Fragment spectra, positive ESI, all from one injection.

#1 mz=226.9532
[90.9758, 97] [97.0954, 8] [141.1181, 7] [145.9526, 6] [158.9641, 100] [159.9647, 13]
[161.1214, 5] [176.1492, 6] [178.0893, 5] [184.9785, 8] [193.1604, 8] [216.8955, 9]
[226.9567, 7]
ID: Reads as inorganic or metal-containing ion. Confidence 0.80. RT = 576 s

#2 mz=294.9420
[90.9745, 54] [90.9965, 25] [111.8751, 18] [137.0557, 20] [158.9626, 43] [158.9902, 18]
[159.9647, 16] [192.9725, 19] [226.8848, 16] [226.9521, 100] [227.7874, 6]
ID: Reads as inorganic or metal-containing ion. Confidence 0.80. RT = 577 s

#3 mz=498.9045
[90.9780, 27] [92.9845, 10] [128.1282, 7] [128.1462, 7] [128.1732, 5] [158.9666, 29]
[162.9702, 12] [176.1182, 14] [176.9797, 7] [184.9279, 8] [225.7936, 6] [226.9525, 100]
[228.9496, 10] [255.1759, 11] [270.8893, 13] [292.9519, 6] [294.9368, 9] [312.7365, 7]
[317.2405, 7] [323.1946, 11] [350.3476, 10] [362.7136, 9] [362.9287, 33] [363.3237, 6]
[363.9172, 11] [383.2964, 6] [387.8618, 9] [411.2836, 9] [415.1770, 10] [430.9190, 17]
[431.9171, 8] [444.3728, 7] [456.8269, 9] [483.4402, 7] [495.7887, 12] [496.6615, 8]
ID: Reads as inorganic or metal-containing ion. This scan alone may not settle the call. Confidence 0.78. RT = 578 s

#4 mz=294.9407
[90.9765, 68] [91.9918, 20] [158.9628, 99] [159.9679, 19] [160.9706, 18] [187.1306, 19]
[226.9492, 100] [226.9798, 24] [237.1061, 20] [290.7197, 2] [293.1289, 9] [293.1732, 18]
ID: Reads as salt cluster ion (C4H4O8Na5+). This scan alone may not settle the call. Confidence 0.94. RT = 578 s

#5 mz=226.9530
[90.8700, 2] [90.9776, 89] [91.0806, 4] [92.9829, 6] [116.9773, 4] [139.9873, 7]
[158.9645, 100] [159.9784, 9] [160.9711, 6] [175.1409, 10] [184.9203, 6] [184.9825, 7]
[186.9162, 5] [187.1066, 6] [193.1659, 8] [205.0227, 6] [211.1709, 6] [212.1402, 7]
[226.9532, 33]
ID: Reads as salt cluster ion (C3HO4F3Na3+). This scan alone may not settle the call. Confidence 0.95. RT = 579 s

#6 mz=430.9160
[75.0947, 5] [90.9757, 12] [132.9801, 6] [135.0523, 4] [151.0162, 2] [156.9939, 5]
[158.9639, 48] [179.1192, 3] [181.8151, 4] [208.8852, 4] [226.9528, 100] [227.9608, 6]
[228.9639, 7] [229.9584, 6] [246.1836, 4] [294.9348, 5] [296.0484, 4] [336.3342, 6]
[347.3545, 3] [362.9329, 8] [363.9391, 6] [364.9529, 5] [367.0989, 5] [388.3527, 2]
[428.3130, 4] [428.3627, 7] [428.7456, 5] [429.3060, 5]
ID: Reads as inorganic or metal-containing ion. Confidence 0.80. RT = 579 s

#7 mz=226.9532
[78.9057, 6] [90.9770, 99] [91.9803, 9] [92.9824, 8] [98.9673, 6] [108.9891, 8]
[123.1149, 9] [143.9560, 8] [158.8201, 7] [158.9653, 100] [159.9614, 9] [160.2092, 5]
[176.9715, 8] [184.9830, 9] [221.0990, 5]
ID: Reads as inorganic or metal-containing ion. Confidence 0.80. RT = 580 s

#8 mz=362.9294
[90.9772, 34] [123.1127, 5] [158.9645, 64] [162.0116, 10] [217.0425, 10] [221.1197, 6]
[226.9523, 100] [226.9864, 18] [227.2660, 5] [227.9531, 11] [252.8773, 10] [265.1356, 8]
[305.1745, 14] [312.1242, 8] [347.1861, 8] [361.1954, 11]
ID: Reads as inorganic or metal-containing ion. Confidence 0.80. RT = 581 s

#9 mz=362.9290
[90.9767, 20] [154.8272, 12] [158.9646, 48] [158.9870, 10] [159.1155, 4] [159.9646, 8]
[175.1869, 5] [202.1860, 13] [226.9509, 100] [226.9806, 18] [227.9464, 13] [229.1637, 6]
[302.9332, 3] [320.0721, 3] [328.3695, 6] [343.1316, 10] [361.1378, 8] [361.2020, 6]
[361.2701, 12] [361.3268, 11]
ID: Reads as inorganic or metal-containing ion. This scan alone may not settle the call. Confidence 0.77. RT = 583 s

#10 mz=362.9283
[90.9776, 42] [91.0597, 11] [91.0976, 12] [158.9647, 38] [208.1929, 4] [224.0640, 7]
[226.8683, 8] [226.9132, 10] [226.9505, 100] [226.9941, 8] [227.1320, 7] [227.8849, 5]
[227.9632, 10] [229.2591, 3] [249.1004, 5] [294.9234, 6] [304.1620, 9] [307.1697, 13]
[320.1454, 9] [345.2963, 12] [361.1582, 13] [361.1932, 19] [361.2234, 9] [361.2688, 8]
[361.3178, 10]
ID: Reads as inorganic or metal-containing ion. This scan alone may not settle the call. Confidence 0.78. RT = 586 s

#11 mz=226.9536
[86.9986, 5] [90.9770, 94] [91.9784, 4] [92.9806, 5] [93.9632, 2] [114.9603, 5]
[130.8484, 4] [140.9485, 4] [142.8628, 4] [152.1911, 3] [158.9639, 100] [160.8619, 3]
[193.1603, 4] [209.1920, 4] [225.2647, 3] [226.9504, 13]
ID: Reads as salt cluster ion (C3HO4F3Na3+). This scan alone may not settle the call. Confidence 0.95. RT = 587 s

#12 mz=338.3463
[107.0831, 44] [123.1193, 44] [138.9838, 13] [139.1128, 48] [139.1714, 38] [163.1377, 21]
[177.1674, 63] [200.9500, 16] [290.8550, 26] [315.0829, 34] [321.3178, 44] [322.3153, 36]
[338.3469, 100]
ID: Mass differences fit NH3 to 321.3178. RT = 588 s

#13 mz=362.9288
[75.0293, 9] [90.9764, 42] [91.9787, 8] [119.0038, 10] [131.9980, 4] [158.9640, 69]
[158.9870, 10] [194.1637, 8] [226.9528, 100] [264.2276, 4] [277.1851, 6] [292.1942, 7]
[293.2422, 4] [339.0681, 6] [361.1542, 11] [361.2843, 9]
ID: Reads as inorganic or metal-containing ion. Confidence 0.80. RT = 590 s

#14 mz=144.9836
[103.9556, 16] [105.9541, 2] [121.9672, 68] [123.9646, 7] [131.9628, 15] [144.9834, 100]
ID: Reads as inorganic or metal-containing ion. This scan alone may not settle the call. Confidence 0.74. RT = 592 s

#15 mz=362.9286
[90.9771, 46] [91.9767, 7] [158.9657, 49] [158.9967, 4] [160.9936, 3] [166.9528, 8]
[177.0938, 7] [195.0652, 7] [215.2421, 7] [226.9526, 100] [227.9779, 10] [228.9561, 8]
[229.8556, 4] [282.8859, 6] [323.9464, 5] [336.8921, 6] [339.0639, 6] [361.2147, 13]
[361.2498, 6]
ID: Reads as inorganic or metal-containing ion. Confidence 0.80. RT = 592 s

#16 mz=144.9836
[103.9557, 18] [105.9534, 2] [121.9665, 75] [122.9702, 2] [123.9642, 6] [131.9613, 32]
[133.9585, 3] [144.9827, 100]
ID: Reads as inorganic or metal-containing ion. This scan alone may not settle the call. Confidence 0.78. RT = 594 s

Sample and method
Source: Homo sapiens
MS platform: maXis
Study design: Skin molecules were sampled by swabbing the hands of volunteers and their mobile phones to test whether traces of a person can be detected on objects. Runs cover several hand samples per volunteer plus one phone sample.
Method: C18 reverse phase, ESI positive, maXis
Extract: ethanol-water (1:1)
Material: hand skin swab
Clinical group: healthy
Project: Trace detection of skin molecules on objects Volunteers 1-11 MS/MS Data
